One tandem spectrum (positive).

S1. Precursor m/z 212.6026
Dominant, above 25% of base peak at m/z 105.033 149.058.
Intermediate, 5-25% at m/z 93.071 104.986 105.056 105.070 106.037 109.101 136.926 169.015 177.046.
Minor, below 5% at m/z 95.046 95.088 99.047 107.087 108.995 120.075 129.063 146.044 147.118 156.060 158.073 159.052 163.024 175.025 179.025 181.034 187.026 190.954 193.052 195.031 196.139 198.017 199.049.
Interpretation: Unknown. Observed at 314 s.

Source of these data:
Source: Homo sapiens
Acquired on: maXis
Study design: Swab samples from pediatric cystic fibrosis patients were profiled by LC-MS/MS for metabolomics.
Method: maXis LC-MS/MS
Clinical group: pediatric cystic fibrosis
Project: Pediatric CF samples
Accession: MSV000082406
